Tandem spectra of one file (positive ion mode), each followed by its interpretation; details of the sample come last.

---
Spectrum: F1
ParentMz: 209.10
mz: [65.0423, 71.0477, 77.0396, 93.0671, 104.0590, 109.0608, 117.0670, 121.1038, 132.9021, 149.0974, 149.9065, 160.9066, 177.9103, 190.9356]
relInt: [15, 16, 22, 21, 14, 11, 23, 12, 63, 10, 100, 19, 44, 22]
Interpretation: Reads as inorganic or metal-containing ion. This scan alone may not settle the call. Estimated probability 0.78. tR 387 s.

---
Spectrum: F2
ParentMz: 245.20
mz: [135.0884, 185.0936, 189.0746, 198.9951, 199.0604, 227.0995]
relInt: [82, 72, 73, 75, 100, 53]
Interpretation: Reads as inorganic or metal-containing ion. This scan alone may not settle the call. Estimated probability 0.78. tR 387 s.

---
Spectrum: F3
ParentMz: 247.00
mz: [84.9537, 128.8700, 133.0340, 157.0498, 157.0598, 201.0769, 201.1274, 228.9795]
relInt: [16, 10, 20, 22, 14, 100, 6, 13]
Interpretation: Reads as inorganic or metal-containing ion. This scan alone may not settle the call. Estimated probability 0.78. tR 387 s.

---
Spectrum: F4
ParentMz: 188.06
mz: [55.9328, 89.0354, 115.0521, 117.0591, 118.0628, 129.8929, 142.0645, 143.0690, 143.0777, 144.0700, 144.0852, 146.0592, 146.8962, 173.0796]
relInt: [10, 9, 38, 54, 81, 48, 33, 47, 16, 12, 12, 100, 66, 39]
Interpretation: Reads as inorganic or metal-containing ion. This scan alone may not settle the call. Estimated probability 0.78. tR 388 s.

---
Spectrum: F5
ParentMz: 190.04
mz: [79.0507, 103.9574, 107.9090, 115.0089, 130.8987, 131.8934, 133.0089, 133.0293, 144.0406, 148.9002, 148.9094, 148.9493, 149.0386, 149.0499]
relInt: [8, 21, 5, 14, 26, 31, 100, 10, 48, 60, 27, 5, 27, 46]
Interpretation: Reads as inorganic or metal-containing ion. This scan alone may not settle the call. Estimated probability 0.78. tR 388 s.

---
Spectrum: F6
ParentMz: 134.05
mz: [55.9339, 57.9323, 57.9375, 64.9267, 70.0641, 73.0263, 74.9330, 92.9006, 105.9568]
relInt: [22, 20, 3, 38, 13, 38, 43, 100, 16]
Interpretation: Reads as inorganic or metal-containing ion. This scan alone may not settle the call. Estimated probability 0.78. tR 388 s.

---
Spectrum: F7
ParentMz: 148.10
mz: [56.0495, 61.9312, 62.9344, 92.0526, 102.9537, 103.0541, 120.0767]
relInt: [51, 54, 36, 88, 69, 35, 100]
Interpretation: Reads as inorganic or metal-containing ion. This scan alone may not settle the call. Estimated probability 0.78. tR 388 s.

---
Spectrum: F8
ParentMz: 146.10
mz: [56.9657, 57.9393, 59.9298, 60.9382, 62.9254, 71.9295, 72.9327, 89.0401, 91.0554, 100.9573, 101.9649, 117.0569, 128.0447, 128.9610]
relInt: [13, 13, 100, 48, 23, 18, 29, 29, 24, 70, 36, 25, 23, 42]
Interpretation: Reads as inorganic or metal-containing ion. This scan alone may not settle the call. Estimated probability 0.78. tR 388 s.

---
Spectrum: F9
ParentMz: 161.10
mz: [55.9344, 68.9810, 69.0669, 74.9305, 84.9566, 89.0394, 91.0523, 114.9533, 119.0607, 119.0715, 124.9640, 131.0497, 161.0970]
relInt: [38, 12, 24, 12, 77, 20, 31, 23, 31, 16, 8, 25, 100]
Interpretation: Reads as inorganic or metal-containing ion. This scan alone may not settle the call. Estimated probability 0.78. tR 389 s.

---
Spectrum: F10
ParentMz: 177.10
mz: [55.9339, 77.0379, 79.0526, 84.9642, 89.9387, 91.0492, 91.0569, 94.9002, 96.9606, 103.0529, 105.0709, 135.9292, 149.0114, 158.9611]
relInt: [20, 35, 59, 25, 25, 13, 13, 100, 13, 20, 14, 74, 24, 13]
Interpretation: Reads as inorganic or metal-containing ion. This scan alone may not settle the call. Estimated probability 0.78. tR 389 s.

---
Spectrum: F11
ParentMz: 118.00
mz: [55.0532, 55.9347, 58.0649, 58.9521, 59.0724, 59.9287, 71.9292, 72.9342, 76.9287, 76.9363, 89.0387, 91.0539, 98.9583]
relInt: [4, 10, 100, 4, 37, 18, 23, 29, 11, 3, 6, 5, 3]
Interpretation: Reads as inorganic or metal-containing ion. This scan alone may not settle the call. Estimated probability 0.78. tR 389 s.

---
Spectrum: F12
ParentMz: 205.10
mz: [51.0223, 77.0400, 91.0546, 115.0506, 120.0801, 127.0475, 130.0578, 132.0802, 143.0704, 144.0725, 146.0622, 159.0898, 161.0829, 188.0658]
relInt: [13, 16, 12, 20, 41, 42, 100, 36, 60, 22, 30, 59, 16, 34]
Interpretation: Small ions: 115.0506 C4H7N2O2+, 91.0546 C7H7+. No formula scored well. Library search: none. tR 389 s.

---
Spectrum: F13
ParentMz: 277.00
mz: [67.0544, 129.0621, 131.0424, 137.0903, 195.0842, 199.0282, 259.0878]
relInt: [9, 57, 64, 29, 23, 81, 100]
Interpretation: Reads as inorganic or metal-containing ion. This scan alone may not settle the call. Estimated probability 0.78. tR 389 s.

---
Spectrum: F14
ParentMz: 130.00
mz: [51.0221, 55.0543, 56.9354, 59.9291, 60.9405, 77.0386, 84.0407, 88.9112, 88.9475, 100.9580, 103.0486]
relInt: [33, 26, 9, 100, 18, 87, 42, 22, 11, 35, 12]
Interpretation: Reads as inorganic or metal-containing ion. This scan alone may not settle the call. Estimated probability 0.78. tR 389 s.

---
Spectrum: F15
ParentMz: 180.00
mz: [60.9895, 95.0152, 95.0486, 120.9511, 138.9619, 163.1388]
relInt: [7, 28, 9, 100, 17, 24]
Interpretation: Reads as inorganic or metal-containing ion. Estimated probability 0.80. tR 389 s.

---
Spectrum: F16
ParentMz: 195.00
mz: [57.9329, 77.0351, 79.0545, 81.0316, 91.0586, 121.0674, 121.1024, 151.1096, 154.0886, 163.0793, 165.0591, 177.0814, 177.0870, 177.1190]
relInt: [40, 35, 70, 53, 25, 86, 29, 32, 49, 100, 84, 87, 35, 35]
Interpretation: No formula scored well. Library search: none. tR 389 s.

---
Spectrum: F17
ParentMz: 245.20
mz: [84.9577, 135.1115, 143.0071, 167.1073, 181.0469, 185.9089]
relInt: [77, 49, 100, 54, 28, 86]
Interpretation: Reads as inorganic or metal-containing ion. This scan alone may not settle the call. Estimated probability 0.78. tR 390 s.

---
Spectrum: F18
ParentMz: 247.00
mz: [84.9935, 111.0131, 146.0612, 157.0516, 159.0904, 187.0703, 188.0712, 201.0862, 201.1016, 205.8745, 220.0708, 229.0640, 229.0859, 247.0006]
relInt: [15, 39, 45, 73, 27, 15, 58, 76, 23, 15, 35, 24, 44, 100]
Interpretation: Reads as inorganic or metal-containing ion. This scan alone may not settle the call. Estimated probability 0.78. tR 390 s.

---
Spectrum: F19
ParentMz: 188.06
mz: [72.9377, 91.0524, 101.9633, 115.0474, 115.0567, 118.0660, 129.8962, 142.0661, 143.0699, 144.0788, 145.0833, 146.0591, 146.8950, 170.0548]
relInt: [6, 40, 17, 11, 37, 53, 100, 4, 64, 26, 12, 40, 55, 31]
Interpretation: Reads as inorganic or metal-containing ion. This scan alone may not settle the call. Estimated probability 0.78. tR 390 s.

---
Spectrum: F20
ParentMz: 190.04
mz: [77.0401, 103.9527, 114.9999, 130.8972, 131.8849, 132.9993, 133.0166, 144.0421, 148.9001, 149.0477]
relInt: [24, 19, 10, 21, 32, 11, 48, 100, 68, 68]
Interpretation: Reads as inorganic or metal-containing ion. This scan alone may not settle the call. Estimated probability 0.78. tR 390 s.

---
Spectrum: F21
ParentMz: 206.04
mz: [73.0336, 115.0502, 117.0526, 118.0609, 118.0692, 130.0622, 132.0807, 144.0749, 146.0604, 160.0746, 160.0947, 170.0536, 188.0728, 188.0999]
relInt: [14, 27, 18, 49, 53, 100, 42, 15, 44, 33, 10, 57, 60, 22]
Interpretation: No formula scored well. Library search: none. tR 390 s.

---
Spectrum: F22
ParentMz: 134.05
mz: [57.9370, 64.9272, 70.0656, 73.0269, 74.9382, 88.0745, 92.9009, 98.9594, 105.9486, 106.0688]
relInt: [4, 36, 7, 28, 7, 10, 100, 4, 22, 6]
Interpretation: Reads as inorganic or metal-containing ion. Estimated probability 0.80. tR 390 s.

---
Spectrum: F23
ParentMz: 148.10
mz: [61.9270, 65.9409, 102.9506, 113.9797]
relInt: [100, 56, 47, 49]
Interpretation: Reads as inorganic or metal-containing ion. This scan alone may not settle the call. Estimated probability 0.78. tR 390 s.

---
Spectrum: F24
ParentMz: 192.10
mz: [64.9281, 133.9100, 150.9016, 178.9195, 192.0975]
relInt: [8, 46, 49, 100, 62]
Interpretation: Reads as inorganic or metal-containing ion. This scan alone may not settle the call. Estimated probability 0.78. tR 391 s.

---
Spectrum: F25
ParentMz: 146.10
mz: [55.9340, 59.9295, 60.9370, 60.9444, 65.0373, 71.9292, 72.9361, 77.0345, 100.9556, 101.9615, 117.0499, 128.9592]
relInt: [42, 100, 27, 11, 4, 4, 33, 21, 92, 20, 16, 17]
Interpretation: Reads as inorganic or metal-containing ion. Estimated probability 0.80. tR 391 s.

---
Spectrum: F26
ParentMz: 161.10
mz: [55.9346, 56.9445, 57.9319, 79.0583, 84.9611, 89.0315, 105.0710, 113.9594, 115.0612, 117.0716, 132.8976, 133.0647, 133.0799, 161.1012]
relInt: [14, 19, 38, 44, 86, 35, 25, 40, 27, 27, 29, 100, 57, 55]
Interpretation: Reads as inorganic or metal-containing ion. This scan alone may not settle the call. Estimated probability 0.78. tR 391 s.

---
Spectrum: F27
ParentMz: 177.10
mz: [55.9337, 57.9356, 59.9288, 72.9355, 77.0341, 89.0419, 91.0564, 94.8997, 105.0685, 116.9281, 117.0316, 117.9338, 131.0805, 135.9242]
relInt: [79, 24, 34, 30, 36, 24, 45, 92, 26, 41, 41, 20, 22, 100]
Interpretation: Reads as inorganic or metal-containing ion. This scan alone may not settle the call. Estimated probability 0.78. tR 391 s.

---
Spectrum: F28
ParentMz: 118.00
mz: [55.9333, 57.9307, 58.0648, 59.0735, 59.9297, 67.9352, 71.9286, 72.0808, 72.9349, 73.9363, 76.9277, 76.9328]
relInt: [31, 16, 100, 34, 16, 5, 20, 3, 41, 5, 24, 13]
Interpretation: Reads as inorganic or metal-containing ion. This scan alone may not settle the call. Estimated probability 0.78. tR 391 s.

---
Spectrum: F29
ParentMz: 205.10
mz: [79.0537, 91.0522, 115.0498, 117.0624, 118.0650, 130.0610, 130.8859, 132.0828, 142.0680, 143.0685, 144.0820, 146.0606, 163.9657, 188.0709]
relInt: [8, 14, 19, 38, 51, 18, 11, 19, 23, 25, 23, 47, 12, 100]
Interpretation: Small ions: 115.0498 C4H7N2O2+. No formula scored well. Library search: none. The spectrum may be mixed. tR 391 s.

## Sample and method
Source: Mus musculus
Instrument: ABI Sciex 5600 TripleTOF
Genotype: wild type
Treatment: untreated control
Material: serum
Run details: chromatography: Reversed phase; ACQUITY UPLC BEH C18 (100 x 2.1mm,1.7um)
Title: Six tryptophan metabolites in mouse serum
